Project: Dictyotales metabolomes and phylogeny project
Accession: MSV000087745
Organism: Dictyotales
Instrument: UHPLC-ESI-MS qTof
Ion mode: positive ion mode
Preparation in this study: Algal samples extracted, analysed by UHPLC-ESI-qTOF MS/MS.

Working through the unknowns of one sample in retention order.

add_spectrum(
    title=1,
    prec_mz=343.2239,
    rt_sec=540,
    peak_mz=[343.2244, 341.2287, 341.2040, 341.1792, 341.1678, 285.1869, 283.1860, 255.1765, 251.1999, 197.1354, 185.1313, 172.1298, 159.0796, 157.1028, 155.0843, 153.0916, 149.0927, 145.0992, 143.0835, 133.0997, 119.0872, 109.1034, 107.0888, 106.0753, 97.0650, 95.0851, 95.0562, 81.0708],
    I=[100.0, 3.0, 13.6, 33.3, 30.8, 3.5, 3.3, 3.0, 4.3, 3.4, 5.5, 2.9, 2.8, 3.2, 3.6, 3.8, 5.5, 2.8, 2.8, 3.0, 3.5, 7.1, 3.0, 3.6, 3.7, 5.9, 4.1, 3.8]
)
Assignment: Tentative composition C20H32NaO3+.

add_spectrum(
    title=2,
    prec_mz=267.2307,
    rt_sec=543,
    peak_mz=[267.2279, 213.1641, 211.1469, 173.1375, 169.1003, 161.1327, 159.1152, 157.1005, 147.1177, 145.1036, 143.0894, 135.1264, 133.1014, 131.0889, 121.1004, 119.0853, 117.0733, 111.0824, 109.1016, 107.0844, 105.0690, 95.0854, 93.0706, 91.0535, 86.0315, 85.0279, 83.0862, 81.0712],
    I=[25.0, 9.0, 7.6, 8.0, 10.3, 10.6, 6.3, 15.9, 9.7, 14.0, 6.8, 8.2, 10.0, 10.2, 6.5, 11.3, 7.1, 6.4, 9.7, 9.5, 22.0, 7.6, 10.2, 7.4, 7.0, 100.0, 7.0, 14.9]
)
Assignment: Tentative composition C17H31O2+. Confidence 0.88.
Peaks: 83.0862: C6H11+; 85.0279: C4H5O2+; 91.0535: C7H7+; 93.0706: C7H9+; 95.0854: C7H11+; 105.0690: C8H9+; 109.1016: C8H13+; 119.0853: C9H11+; 121.1004: C9H13+; 133.1014: C10H13+

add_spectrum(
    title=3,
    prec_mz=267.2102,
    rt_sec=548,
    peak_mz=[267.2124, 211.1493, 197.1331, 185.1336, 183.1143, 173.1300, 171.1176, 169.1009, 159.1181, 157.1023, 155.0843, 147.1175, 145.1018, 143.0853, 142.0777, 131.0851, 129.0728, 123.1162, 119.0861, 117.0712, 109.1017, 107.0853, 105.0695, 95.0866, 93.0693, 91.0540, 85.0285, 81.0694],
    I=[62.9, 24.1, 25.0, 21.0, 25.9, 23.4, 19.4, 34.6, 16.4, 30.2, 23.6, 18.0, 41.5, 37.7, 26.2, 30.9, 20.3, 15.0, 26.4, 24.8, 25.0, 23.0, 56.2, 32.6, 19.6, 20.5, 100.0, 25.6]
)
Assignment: Ion formula C20H27+; adduct and structure open. Confidence 1.00.
Peaks: 81.0694: C6H9+; 91.0540: C7H7+; 93.0693: C7H9+; 105.0695: C8H9+; 107.0853: C8H11+; 109.1017: C8H13+; 119.0861: C9H11+; 123.1162: C9H15+; 131.0851: C10H11+; 142.0777: C11H10+•; 143.0853: C11H11+; 145.1018: C11H13+; 147.1175: C11H15+; 169.1009: C13H13+; 171.1176: C13H15+; 197.1331: C15H17+; 211.1493: C16H19+; 267.2124: C20H27+ (precursor)

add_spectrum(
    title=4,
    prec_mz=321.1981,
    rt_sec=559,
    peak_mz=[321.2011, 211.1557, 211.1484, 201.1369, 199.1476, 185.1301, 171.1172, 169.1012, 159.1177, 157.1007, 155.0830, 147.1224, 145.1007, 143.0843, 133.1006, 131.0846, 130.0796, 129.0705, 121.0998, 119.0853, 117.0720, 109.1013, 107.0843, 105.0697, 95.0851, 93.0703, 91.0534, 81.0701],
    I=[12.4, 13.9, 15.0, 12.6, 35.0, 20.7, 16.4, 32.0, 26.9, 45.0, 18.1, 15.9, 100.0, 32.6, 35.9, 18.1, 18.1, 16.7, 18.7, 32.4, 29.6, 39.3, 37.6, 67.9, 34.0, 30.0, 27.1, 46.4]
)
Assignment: Fragments with one fitting formula: 171.1172 C13H15+, 169.1012 C13H13+, 159.1177 C12H15+, 157.1007 C12H13+, 145.1007 C11H13+, 133.1006 C10H13+, 131.0846 C10H11+, 129.0705 C10H9+, 119.0853 C9H11+, 109.1013 C8H13+, 105.0697 C8H9+, 95.0851 C7H11+, 93.0703 C7H9+, 91.0534 C7H7+, 81.0701 C6H9+. Tentative formulas, best first: C18H29N2OS+, score 0.15. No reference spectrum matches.

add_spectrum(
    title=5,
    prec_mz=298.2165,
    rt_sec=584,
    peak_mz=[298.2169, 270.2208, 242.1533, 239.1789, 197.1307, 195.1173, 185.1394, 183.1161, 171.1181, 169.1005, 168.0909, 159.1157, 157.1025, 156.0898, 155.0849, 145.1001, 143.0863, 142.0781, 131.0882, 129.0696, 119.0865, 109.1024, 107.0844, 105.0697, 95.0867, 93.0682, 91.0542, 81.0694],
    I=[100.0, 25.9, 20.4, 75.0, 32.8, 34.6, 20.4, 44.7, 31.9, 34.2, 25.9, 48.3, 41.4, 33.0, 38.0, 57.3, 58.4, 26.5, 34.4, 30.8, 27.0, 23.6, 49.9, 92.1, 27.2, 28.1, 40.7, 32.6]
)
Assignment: Tentative composition C20H28NO+.

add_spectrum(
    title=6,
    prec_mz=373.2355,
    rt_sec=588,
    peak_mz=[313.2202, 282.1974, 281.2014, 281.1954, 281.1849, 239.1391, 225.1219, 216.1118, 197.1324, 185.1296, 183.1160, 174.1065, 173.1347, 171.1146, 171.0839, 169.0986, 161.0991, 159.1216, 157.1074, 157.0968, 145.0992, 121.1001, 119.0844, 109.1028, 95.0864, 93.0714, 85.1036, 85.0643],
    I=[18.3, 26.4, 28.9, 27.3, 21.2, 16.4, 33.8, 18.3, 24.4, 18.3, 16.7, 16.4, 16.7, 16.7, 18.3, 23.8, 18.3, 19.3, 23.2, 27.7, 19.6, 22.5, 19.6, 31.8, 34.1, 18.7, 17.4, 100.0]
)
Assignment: C23H33O4+; most likely C23H32O4 as [M+H]+. No structure assigned. Some main peaks are unassigned, so the spectrum may be mixed.

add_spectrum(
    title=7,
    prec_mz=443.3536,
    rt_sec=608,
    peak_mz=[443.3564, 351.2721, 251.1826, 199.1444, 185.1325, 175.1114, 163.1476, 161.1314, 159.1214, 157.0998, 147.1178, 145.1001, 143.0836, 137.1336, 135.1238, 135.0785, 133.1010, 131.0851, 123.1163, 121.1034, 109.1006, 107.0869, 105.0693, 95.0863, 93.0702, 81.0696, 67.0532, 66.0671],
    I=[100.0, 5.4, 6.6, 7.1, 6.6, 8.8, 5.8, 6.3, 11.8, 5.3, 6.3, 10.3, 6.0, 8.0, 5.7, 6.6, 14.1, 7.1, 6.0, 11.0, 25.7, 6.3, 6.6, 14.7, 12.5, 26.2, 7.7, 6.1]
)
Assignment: Fragments with one fitting formula: 163.1476 C12H19+, 133.1010 C10H13+, 131.0851 C10H11+, 123.1163 C9H15+, 109.1006 C8H13+, 105.0693 C8H9+, 95.0863 C7H11+, 93.0702 C7H9+, 81.0696 C6H9+. Formula: undetermined. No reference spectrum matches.

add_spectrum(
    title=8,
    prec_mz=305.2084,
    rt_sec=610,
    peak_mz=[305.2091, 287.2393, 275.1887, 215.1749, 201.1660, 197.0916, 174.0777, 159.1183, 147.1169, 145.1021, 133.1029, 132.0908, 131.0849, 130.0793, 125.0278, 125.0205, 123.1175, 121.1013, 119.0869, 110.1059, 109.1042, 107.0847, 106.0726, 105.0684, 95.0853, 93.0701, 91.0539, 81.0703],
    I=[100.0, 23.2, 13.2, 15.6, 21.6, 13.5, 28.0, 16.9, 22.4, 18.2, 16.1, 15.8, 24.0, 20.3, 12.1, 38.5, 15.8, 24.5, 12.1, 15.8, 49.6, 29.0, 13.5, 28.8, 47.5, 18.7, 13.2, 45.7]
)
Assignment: Ion formula C17H30NaO3+; adduct and structure open. Another ion of the same compound would help confirm this. Confidence 0.97.
Peaks: 81.0703: C6H9+; 91.0539: C7H7+; 93.0701: C7H9+; 95.0853: C7H11+; 107.0847: C8H11+; 121.1013: C9H13+; 123.1175: C9H15+; 125.0205: C4H6NaO3+; 131.0849: C10H11+; 145.1021: C11H13+; 147.1169: C11H15+; 305.2091: C17H30NaO3+ (precursor)

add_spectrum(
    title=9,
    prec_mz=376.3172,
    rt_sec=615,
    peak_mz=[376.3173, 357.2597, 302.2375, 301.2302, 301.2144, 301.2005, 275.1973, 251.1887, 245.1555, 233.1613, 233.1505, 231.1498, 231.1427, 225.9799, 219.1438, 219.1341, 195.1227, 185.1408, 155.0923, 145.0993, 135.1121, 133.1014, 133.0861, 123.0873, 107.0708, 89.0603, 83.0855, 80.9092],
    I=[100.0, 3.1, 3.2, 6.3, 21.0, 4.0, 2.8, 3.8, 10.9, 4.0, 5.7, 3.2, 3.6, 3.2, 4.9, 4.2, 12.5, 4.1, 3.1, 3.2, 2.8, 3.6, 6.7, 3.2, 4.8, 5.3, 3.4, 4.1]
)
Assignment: Fragments with one fitting formula: 155.0923 C6H11N4O+, 135.1121 C5H15N2O2+, 133.1014 C10H13+, 133.0861 C6H13O3+, 107.0708 C4H11O3+, 89.0603 C4H9O2+, 83.0855 C6H11+. Formula: undetermined. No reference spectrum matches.

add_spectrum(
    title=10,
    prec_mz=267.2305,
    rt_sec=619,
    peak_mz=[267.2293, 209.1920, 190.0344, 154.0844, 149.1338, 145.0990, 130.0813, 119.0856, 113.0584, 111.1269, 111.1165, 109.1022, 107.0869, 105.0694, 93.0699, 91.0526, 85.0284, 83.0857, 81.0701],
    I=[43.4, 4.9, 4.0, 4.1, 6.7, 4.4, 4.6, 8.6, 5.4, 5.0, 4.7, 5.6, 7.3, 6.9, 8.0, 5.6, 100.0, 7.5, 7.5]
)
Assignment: Tentative composition C17H31O2+. Confidence 0.87.
Chance of each structure for C17H30O2 [M+H]+: Hydroprene, CCOC(=O)C=C(C)C=CCC(C)CCCC(C)C: 24%; 13-hydroxy-5,9,13-trimethyltetradeca-4,6-dien-3-one, CCC(=O)C=C(C)C=CCC(C)CCCC(C)(C)O: 4%; none of these: 72%
Peaks: 81.0701: C6H9+; 83.0857: C6H11+; 85.0284: C4H5O2+; 93.0699: C7H9+; 105.0694: C8H9+; 111.1165: C8H15+; 119.0856: C9H11+; 267.2293: C17H31O2+ (precursor)

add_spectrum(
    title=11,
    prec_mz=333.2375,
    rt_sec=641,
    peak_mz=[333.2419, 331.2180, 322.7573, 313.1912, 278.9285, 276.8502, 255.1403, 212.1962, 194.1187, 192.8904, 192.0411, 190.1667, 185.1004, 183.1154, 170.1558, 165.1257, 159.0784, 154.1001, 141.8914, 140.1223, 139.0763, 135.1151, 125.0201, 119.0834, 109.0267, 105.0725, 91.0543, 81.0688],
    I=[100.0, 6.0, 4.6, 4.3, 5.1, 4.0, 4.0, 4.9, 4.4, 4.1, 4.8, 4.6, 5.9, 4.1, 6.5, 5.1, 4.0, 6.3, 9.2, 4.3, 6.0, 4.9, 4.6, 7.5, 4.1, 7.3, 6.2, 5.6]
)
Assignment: Ion formula C19H34NaO3+; adduct and structure open. Another ion of the same compound would help confirm this.

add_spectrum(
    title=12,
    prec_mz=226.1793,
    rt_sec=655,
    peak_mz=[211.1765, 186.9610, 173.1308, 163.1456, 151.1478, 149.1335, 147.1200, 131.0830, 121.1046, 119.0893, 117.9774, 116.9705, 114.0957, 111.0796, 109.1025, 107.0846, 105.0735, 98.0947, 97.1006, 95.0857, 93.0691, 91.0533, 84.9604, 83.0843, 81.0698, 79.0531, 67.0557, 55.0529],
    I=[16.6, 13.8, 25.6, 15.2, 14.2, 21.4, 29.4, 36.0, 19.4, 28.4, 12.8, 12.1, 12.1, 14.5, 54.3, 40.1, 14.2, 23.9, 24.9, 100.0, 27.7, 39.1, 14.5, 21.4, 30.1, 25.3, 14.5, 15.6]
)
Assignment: Ion formula C13H24NO2+; adduct and structure open. This scan alone may not settle the call.

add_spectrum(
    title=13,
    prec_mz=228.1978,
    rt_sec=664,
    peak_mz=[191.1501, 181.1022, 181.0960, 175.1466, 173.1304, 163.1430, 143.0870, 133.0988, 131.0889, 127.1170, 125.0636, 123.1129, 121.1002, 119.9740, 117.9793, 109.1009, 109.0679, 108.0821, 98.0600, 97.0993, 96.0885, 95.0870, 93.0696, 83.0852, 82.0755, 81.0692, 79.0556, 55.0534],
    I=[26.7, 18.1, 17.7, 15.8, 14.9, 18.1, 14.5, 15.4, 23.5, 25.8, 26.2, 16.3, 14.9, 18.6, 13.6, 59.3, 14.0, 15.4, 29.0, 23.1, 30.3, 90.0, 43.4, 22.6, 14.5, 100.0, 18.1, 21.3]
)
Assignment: Formula: undetermined. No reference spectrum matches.

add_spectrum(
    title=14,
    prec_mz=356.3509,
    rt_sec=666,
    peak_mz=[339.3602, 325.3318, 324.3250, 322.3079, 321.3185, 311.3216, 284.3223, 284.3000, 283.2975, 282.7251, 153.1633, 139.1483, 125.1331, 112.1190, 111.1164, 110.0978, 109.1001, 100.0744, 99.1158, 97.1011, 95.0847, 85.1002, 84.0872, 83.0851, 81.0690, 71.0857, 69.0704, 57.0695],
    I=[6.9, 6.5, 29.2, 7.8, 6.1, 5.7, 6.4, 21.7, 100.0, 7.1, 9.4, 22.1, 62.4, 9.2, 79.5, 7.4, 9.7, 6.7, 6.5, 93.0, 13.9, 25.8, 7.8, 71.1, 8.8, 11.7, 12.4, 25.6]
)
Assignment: Ion formula C22H46NO2+; adduct and structure open. Confidence 1.00.
Peaks: 57.0695: C4H9+; 69.0704: C5H9+; 71.0857: C5H11+; 81.0690: C6H9+; 83.0851: C6H11+; 85.1002: C6H13+; 95.0847: C7H11+; 97.1011: C7H13+; 99.1158: C7H15+; 111.1164: C8H15+; 125.1331: C9H17+; 139.1483: C10H19+; 153.1633: C11H21+; 324.3250: C21H42NO+
